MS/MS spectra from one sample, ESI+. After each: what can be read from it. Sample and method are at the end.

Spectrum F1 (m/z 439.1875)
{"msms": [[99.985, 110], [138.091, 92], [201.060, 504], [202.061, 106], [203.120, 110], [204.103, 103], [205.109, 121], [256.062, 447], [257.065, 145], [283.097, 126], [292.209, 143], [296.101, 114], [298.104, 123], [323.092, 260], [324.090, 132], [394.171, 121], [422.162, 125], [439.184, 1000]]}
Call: Best ion formula, uncertain: C24H27N2O6+. A better scan would help confirm this. Retention time: 163 s.

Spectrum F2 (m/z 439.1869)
{"msms": [[125.058, 37], [196.101, 37], [201.056, 270, "C12H9O3+"], [202.057, 45], [221.132, 40, "C17H17+"], [226.117, 52], [235.077, 71, "C16H11O2+"], [256.064, 155], [263.073, 54], [291.064, 63], [297.112, 57, "C18H17O4+ (C6H10N2O2 lost)"], [298.116, 123], [315.139, 53, "C22H19O2+ (C2H8N2O4 lost)"], [323.093, 94, "C19H15O5+ (C5H12N2O lost)"], [422.161, 124, "C24H24NO6+ (NH3 lost)"], [436.243, 40], [437.226, 40], [439.187, 1000, "precursor"]]}
Call: Ion formula C24H27N2O6+; adduct and structure open. A better scan would help confirm this. Retention time: 165 s.

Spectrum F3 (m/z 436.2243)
{"msms": [[223.984, 30], [263.070, 65, "C17H11O3+ (C8H19N3O lost)"], [275.114, 33], [290.080, 43, "C18H12NO3+ (C7H18N2O lost)"], [291.060, 54], [308.141, 31, "C18H18N3O2+ (C7H12O2 lost)"], [320.121, 42], [348.121, 272, "C21H18NO4+ (C4H12N2 lost)"], [349.128, 36], [362.138, 31, "C22H20NO4+ (C3H10N2 lost)"], [379.463, 35], [411.166, 30], [419.195, 59, "C25H27N2O4+ (NH3 lost)"], [420.164, 43], [420.201, 44], [421.204, 30], [434.226, 39], [436.225, 1000, "precursor"]]}
Call: Best ion formula, uncertain: C25H30N3O4+. A better scan would help confirm this. Retention time: 170 s.

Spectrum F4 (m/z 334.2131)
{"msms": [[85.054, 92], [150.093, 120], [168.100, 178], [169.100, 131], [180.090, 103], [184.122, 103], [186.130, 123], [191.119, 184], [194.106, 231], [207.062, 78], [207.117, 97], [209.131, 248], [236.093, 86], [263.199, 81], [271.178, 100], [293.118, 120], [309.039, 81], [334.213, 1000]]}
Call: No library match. Ranked ion formulas (unconfirmed): C18H28N3O3+ (62% of fragment height). Small ions: 150.093 C9H12NO+. Retention time: 171 s.

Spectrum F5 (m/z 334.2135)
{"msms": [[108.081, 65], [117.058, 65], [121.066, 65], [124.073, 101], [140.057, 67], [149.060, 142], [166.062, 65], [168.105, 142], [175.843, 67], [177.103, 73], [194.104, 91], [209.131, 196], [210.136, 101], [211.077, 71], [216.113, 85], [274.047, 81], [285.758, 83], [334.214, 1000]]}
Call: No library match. Formula: undetermined. Small ions: 121.066 C8H9O+, 108.081 C7H10N+. Retention time: 172 s.

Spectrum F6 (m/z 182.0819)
{"msms": [[97.971, 102], [111.969, 66], [113.966, 90], [123.078, 72], [125.025, 75], [127.979, 72], [131.971, 66], [136.077, 466, "C8H10NO+ (CH2O2 lost)"], [137.079, 66], [141.959, 63], [154.909, 54], [158.974, 72], [159.968, 111], [164.071, 1000, "C9H10NO2+ (H2O lost)"], [165.070, 66], [176.980, 99], [179.117, 96]]}
Call: Likely formula C9H11NO3 ([M+H]+, ion C9H12NO3+). A better scan would help confirm this. Retention time: 172 s.

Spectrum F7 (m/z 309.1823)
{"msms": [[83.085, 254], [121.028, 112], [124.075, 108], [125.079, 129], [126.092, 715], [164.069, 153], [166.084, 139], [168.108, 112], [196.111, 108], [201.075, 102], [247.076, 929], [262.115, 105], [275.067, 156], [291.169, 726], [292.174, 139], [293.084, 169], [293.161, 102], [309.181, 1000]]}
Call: Best ion formula, uncertain: C16H25N2O4+. A better scan would help confirm this. Retention time: 173 s.

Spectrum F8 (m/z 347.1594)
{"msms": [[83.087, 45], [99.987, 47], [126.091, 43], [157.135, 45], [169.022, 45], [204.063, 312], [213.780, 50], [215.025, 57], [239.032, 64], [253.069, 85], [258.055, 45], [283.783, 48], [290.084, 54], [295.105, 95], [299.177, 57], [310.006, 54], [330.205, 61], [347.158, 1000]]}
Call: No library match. Formula: undetermined. Small ions: 157.135 C8H17N2O+. Retention time: 174 s.

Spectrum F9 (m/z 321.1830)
{"msms": [[126.093, 66, "C7H12NO+ (C10H13NO3 lost)"], [196.097, 1000, "C10H14NO3+ (C7H11NO lost)"], [197.104, 118], [303.170, 80, "C17H23N2O3+ (H2O lost)"], [321.181, 151, "precursor"]]}
Call: Best ion formula, uncertain: C17H25N2O4+. Retention time: 174 s.

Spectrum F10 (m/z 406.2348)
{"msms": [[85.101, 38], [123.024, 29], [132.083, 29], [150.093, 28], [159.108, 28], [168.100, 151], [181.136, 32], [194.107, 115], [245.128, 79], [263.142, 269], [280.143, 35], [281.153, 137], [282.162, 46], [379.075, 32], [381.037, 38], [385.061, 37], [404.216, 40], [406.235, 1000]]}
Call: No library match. Formula: undetermined. Small ions: 85.101 C6H13+. Retention time: 177 s.

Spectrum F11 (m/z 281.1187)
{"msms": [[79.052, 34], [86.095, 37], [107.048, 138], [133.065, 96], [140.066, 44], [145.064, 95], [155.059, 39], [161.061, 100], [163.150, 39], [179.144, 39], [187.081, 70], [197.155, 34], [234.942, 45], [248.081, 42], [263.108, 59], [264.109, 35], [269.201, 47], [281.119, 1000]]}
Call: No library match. Formula: undetermined. Precursor loses H2O to 263.108. Small ions: 86.095 C5H12N+. Retention time: 178 s.

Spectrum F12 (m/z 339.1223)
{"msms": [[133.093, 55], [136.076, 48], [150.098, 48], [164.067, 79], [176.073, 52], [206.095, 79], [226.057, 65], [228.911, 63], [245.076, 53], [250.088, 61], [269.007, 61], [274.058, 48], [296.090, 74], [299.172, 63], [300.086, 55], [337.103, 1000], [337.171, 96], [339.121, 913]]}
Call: Best ion formula, uncertain: C18H20NaO5+. Another ion of the same compound would help confirm this. Retention time: 178 s.

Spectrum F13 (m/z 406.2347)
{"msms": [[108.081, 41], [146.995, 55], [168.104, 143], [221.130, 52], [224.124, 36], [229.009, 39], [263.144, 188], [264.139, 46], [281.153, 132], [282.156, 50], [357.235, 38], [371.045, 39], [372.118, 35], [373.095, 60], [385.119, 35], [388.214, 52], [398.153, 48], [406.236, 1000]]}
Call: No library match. Formula: undetermined. Small ions: 108.081 C7H10N+. Retention time: 178 s.

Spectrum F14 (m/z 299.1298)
{"msms": [[107.047, 300], [123.045, 112, "C7H7O2+ (C11H12O2 lost)"], [132.106, 84], [133.066, 506, "C9H9O+ (C9H10O3 lost)"], [145.066, 124], [161.060, 362, "C10H9O2+ (C8H10O2 lost)"], [170.082, 89], [179.074, 203], [187.080, 97], [201.022, 94], [205.091, 102], [221.099, 141], [239.110, 161], [247.097, 122, "C14H15O4+ (C4H4 lost)"], [263.108, 223, "C18H15O2+ (2 H2O lost)"], [281.116, 1000, "C18H17O3+ (H2O lost)"], [282.124, 325], [297.237, 84]]}
Call: Tentatively Enterolactone, O=C1OCC(Cc2cccc(O)c2)C1Cc1cccc(O)c1 or a related isomer (C18H18O4, [M+H]+). Retention time: 178 s.
Possible structures for C18H18O4 [M+H]+ (probability): Enterolactone, O=C1OCC(Cc2cccc(O)c2)C1Cc1cccc(O)c1: 0.35 | something else: 0.65

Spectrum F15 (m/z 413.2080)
{"msms": [[126.086, 48], [232.136, 42], [288.124, 1000, "C16H18NO4+ (C7H11NO lost)"], [289.128, 176], [343.101, 43], [371.061, 47], [413.206, 135, "precursor"]]}
Call: Best ion formula, uncertain: C23H29N2O5+. Retention time: 179 s.

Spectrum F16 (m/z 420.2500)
{"msms": [[126.090, 34], [160.078, 14], [166.086, 12, "C9H12NO2+"], [167.093, 12], [168.101, 67, "C9H14NO2+"], [176.098, 11], [193.096, 20, "C10H13N2O2+"], [194.106, 91], [201.027, 11], [235.145, 24, "C13H19N2O2+ (C9H15NO3 lost)"], [259.145, 30, "C15H19N2O2+ (C7H15NO3 lost)"], [277.161, 65], [294.163, 39], [295.165, 153, "C15H23N2O4+ (C7H11NO lost)"], [296.174, 11], [303.173, 14], [418.232, 54], [420.249, 1000, "precursor"]]}
Call: Best ion formula, uncertain: C22H34N3O5+. Retention time: 180 s.
Possible structures for C22H33N3O5 [M+H]+ (probability): CN(Cc1ccccc1)C(=O)CC1OC(CNC(=O)NC2CCCCC2)C(O)C1O: 0.38 | something else: 0.62

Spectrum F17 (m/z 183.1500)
{"msms": [[81.072, 92], [85.064, 173, "C5H9O+ (C5H10N2 lost)"], [95.089, 77], [97.967, 120], [113.000, 66], [113.965, 112], [125.894, 71], [131.975, 77], [135.079, 82], [141.115, 74], [141.953, 89], [156.138, 1000, "C9H18NO+ (HCN lost)"], [157.141, 156], [159.967, 186], [166.086, 120], [177.980, 66], [180.076, 77], [183.150, 760, "precursor"]]}
Call: Likely formula C10H18N2O ([M+H]+, ion C10H19N2O+). A better scan would help confirm this. Retention time: 182 s.

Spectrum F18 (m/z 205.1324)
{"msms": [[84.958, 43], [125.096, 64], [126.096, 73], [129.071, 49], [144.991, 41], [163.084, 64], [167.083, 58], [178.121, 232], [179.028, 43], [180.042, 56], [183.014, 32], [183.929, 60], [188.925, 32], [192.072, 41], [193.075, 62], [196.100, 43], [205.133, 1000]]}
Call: Ion formula C10H18N2NaO+; adduct and structure open. A better scan would help confirm this. Retention time: 182 s.

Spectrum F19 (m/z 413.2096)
{"msms": [[152.070, 52, "C8H10NO2+"], [288.125, 1000, "C16H18NO4+ (C7H11NO lost)"], [289.128, 178], [413.209, 144, "precursor"]]}
Call: Likely formula C23H28N2O5 ([M+H]+, ion C23H29N2O5+). A better scan would help confirm this. Retention time: 182 s.

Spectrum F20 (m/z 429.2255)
{"msms": [[139.062, 31, "C5H7N4O+"], [159.093, 45], [174.090, 27], [201.104, 36, "C12H13N2O+"], [219.114, 59, "C12H15N2O2+"], [245.091, 47], [261.134, 29, "C13H17N4O2+ (C8H12N2O2 lost)"], [286.131, 88, "C14H16N5O2+ (C7H13NO2 lost)"], [287.128, 39], [304.142, 666, "C14H18N5O3+ (C7H11NO lost)"], [305.145, 113], [429.226, 1000, "precursor"]]}
Call: Best ion formula, uncertain: C21H29N6O4+. Retention time: 183 s.

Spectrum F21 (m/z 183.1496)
{"msms": [[79.020, 70], [81.071, 88], [113.962, 67], [122.043, 126], [125.098, 85], [141.961, 164], [155.980, 61], [156.100, 99], [156.139, 1000, "C9H18NO+ (HCN lost)"], [157.145, 64], [159.969, 187], [160.972, 70], [164.066, 82], [165.091, 76], [171.070, 85], [172.095, 73], [177.979, 70], [183.150, 570, "precursor"]]}
Call: Likely formula C10H18N2O ([M+H]+, ion C10H19N2O+). A better scan would help confirm this. Retention time: 183 s.

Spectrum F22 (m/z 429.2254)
{"msms": [[139.062, 52, "C5H7N4O+"], [159.094, 41], [174.093, 36, "C11H12NO+"], [201.103, 46, "C12H13N2O+"], [219.114, 37, "C12H15N2O2+"], [245.099, 35, "C7H13N6O4+ (C14H16 lost)"], [261.136, 56, "C13H17N4O2+ (C8H12N2O2 lost)"], [286.133, 87, "C19H16N3+ (C2H13N3O4 lost)"], [287.115, 32, "C14H15N4O3+ (C7H14N2O lost)"], [304.141, 788, "C14H18N5O3+ (C7H11NO lost)"], [305.144, 136], [429.224, 1000, "precursor"]]}
Call: Best ion formula, uncertain: C21H29N6O4+. Retention time: 184 s.

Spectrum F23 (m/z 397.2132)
{"msms": [[83.083, 63], [126.092, 112, "C7H12NO+"], [151.092, 49], [208.112, 42, "C15H14N+ (C8H15NO4 lost)"], [212.116, 117], [239.046, 45, "C13H7N2O3+ (C10H22O lost)"], [251.126, 41, "C14H19O4+ (C9H10N2 lost)"], [252.111, 57], [268.176, 43], [272.129, 1000, "C16H18NO3+ (C7H11NO lost)"], [273.138, 100], [274.139, 50], [274.196, 43], [329.081, 41], [336.987, 45], [356.985, 52], [377.107, 51], [397.213, 409, "precursor"]]}
Call: Likely formula C23H28N2O4 ([M+H]+, ion C23H29N2O4+). Retention time: 184 s.

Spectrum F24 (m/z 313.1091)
{"msms": [[149.061, 381, "C9H9O2+ (C9H8O3 lost)"], [166.079, 106], [179.085, 132, "C14H11+ (C4H6O5 lost)"], [197.054, 96], [203.087, 137, "C16H11+ (C2H6O5 lost)"], [211.074, 223], [221.095, 94, "C16H13O+ (C2H4O4 lost)"], [225.093, 120, "C15H13O2+ (C3H4O3 lost)"], [239.111, 101], [249.090, 180, "C17H13O2+ (CH2O2 + H2O lost)"], [253.086, 108, "C16H13O3+ (C2H4O2 lost)"], [261.103, 115], [267.078, 120], [267.107, 523], [271.098, 120, "C16H15O4+ (C2H2O lost)"], [277.090, 122], [295.097, 1000, "C18H15O4+ (H2O lost)"], [296.101, 130]]}
Call: Likely formula C18H16O5 ([M+H]+, ion C18H17O5+). Retention time: 185 s.

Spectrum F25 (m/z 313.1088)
{"msms": [[107.049, 59, "C7H7O+"], [119.049, 40, "C8H7O+ (C10H10O4 lost)"], [149.060, 138, "C9H9O2+ (C9H8O3 lost)"], [173.061, 77, "C11H9O2+ (C7H8O3 lost)"], [210.066, 73], [221.100, 100], [225.091, 70, "C15H13O2+ (C3H4O3 lost)"], [249.093, 130], [267.103, 255, "C17H15O3+ (CH2O2 lost)"], [277.053, 45], [277.089, 65], [295.096, 1000, "C18H15O4+ (H2O lost)"], [296.101, 243], [313.108, 176, "precursor"]]}
Call: Likely formula C18H16O5 ([M+H]+, ion C18H17O5+). Retention time: 186 s.

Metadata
Organism or sample type: Homo sapiens
Mass spectrometer: impact
Extract: ethanol-water (9:1)
Method: C18 reverse phase, ESI positive, Maxis Impact HD
Time: day 6
Material: feces
Clinical group: healthy
Data set: Malawi Legume Study
